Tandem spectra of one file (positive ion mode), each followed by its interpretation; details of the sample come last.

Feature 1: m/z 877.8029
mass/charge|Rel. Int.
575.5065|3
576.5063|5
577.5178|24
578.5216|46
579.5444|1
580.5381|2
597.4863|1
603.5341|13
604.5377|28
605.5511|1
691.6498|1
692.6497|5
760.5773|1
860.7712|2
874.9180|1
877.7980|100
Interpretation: Ion formula probably C55H106NO6+. What was isolated is the M+1 isotope of that ion. Retention 1035 s.

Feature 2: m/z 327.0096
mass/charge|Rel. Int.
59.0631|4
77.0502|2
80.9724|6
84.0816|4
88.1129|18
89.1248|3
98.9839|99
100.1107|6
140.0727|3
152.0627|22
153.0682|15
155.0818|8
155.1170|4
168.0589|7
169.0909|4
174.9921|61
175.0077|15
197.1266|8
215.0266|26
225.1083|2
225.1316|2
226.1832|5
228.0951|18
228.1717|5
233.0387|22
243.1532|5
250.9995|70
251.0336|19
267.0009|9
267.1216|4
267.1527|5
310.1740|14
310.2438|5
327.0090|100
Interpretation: Ion formula probably C9H19Cl3O4P+. A better scan would help confirm this. Retention 1081 s.

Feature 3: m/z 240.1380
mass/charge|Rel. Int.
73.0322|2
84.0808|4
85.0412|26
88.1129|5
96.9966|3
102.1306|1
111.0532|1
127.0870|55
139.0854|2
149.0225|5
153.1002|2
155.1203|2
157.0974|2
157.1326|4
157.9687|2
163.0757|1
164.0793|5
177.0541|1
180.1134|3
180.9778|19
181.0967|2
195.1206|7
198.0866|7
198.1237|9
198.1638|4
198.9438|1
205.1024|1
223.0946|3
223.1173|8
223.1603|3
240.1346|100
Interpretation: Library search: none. No confident formula. By mass alone: 88.1129 C5H14N+. Retention 1052 s.

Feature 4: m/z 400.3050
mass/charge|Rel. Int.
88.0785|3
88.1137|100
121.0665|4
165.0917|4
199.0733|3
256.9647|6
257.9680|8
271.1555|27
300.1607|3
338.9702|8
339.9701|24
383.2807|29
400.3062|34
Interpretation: Ion formula probably C22H42NO5+. This spectrum alone may not be enough to confirm it. Retention 1148 s.

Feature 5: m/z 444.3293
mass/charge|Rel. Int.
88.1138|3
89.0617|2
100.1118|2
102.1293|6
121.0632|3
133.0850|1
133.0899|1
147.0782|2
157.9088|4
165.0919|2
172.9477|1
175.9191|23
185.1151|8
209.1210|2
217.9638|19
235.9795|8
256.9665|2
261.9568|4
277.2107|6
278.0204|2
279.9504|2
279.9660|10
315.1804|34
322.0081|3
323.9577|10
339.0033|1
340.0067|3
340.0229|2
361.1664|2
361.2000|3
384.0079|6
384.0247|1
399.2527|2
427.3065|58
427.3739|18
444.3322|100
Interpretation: [M+NH4]+ of C24H42O6, probably CC(C)(C)CC(C)(C)c1ccc(OCCOCCOCCOCCOCCO)cc1. Retention 1143 s.

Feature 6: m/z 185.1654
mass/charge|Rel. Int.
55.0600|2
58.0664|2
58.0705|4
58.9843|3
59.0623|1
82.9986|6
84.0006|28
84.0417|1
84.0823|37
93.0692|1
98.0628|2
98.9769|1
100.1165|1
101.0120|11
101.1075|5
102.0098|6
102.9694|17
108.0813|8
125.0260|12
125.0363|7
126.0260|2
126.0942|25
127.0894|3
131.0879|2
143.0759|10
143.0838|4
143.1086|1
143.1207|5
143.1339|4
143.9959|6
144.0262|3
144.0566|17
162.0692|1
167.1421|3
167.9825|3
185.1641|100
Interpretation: Ion formula probably C10H21N2O+. This spectrum alone may not be enough to confirm it. Retention 1108 s.

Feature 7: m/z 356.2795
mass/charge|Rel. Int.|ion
57.0725|5|
88.1142|33|
89.0608|6|
93.0709|2|
100.1139|3|
102.1275|12|
121.0647|15|C8H9O+
127.0867|3|
133.0885|3|
139.0738|3|
165.0942|15|
227.1285|100|C12H19O4+
235.8923|2|
239.1421|2|
253.1452|16|
256.9638|28|
311.1640|3|
339.2528|19|C20H35O4+ (loss of NH3)
356.2798|100|precursor
Interpretation: Ion formula probably C20H38NO4+. This spectrum alone may not be enough to confirm it. Retention 1182 s.
Possible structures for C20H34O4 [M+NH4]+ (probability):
- CC(C)(C)CC(C)(C)c1ccc(OCCOCCOCCO)cc1: 0.37
- none of these: 0.63

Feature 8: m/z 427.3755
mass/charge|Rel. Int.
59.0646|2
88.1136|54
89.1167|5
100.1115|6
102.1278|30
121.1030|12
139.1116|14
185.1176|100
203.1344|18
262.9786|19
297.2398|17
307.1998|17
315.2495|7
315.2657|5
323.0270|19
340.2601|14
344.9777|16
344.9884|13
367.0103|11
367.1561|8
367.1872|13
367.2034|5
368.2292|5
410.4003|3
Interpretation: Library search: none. No confident formula. By mass alone: 102.1278 C6H16N+, 100.1115 C6H14N+. Retention 1022 s.

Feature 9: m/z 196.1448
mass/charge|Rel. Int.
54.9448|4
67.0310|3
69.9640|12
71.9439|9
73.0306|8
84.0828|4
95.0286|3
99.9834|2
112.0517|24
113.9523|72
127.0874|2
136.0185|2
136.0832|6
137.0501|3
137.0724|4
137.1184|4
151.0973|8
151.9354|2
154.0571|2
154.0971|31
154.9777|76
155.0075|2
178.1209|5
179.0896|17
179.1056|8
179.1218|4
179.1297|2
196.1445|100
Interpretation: Ion formula probably C10H18N3O+. This ion alone may not settle the call. Retention 1109 s.

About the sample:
Organism: Mus musculus
Study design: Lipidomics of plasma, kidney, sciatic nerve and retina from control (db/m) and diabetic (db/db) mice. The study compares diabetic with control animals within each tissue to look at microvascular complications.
Material: sciatic nerve
Health: control
Genotype: db/m
Enos background: +/+
Data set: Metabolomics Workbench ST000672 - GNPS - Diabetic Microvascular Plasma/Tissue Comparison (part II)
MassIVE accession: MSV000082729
